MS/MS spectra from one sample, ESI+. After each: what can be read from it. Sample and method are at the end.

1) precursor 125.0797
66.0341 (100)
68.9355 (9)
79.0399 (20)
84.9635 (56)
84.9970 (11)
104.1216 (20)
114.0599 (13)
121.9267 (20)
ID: Low-mass fragments fit 79.0399 C2H7O3+. It comes off at 832 s.

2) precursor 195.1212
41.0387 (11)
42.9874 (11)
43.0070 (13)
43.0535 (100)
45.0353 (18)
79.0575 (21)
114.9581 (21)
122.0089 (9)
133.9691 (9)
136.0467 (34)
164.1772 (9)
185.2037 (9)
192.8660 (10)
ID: Neutral losses: C3H9N to 136.0467. Low-mass fragments fit 43.0535 C3H7+, 41.0387 C3H5+. It comes off at 792 s.

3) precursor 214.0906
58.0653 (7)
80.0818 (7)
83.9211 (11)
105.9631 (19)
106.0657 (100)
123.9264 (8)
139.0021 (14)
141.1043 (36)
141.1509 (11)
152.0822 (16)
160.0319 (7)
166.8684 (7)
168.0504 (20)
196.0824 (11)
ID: Low-mass fragments fit 106.0657 C7H8N+, 58.0653 C3H8N+. It comes off at 818 s.

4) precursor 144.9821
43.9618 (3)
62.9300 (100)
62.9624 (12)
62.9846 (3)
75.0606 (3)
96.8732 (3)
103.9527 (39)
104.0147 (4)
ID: Likely inorganic or metal-containing ion. (p = 0.80). It comes off at 837 s.

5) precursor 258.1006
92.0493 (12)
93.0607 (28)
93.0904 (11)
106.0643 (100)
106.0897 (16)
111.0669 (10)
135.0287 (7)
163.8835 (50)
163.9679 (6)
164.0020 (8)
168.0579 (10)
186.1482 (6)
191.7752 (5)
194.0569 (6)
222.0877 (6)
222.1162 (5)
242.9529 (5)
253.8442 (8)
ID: Low-mass fragments fit 106.0643 C7H8N+, 92.0493 C6H6N+. It comes off at 837 s.

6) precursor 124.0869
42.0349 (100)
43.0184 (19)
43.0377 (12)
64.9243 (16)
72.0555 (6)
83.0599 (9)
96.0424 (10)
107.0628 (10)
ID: The ion is C6H10N3+. A better scan would help confirm this. It comes off at 831 s.

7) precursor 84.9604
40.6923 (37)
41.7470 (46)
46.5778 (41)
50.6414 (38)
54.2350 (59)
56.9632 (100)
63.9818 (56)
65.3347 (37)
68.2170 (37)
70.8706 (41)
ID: Likely inorganic or metal-containing ion. (p = 0.80). It comes off at 823 s.

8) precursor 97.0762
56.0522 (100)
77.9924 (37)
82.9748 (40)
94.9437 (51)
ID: Ion formula probably C5H9N2+. Much of the strong signal is not assigned to this ion. It comes off at 795 s.

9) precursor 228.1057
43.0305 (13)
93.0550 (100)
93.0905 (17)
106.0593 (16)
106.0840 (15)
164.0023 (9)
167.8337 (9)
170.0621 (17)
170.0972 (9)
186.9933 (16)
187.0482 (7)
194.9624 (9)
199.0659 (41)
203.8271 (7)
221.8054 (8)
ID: Unassigned. It comes off at 807 s.

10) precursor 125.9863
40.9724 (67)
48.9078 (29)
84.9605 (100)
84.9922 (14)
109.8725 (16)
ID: Likely inorganic or metal-containing ion. (p = 0.65). It comes off at 812 s.

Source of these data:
Species: Canis lupus familiaris
Study design: Primary metabolites were profiled in dog gastrointestinal tract contents from four sites: duodenum, ileum, colon and rectum. Samples came from six dogs euthanized for unrelated reasons.
Run details: material: duodenum contents (pooled); method: LC-QTOF CSH column, positive mode, MS/MS
Title: Metabolomics Workbench ST000328 - GNPS - Primary metabolites at different points along dog gastrointestinal tract (CSH chromatography)
Tags: Metabolomics Workbench, ST000328, Metabolomics
Accession: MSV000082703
